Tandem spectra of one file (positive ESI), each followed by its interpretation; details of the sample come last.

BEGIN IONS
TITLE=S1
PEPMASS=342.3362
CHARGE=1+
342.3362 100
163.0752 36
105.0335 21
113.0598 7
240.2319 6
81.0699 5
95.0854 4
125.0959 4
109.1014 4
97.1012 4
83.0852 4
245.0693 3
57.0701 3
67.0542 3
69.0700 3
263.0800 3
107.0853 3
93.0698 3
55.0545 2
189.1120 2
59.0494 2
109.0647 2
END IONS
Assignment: Tentative composition C21H44NO2+. This ion alone may not settle the call. Observed at 334 s.

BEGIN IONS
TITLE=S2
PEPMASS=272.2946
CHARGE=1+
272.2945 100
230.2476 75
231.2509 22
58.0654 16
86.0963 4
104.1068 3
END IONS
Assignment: C17H38NO+; most likely C17H38NO as [M]+. No structure assigned. Likely class: Organonitrogen compounds. Confidence 0.76. Observed at 334 s.
Fragment ions: 58.0654 = C3H8N+; 86.0963 = C5H12N+; 230.2476 = C14H32NO+ loss of C3H6; 272.2945 = precursor

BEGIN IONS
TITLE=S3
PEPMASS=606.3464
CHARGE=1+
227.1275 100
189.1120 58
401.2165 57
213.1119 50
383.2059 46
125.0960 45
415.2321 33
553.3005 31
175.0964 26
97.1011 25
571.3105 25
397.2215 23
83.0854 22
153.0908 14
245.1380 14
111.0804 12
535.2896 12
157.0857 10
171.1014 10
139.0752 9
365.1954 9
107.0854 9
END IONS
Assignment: Tentative composition C29H52NO12+. Observed at 334 s.
Fragment ions: 83.0854 = C6H11+; 97.1011 = C7H13+; 107.0854 = C8H11+; 111.0804 = C7H11O+; 125.0960 = C8H13O+; 139.0752 = C8H11O2+; 153.0908 = C9H13O2+; 157.0857 = C8H13O3+; 171.1014 = C9H15O3+; 175.0964 = C8H15O4+; 189.1120 = C9H17O4+; 213.1119 = C11H17O4+; 227.1275 = C12H19O4+; 245.1380 = C12H21O5+; 383.2059 = C20H31O7+; 397.2215 = C21H33O7+; 401.2165 = C20H33O8+; 415.2321 = C21H35O8+; 535.2896 = C29H43O9+ loss of H9NO3; 553.3005 = C29H45O10+ loss of 2 H2O + NH3; 571.3105 = C29H47O11+ loss of H2O + NH3

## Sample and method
Source given for the study: built environment
Acquired on: Q Exactive
Method: C18 positive ESI Q Exactive Plus
Surface location: elevatorFloor
Setting: office building
Extract: 50% ethanol
Material: vinyl surface swab
Project: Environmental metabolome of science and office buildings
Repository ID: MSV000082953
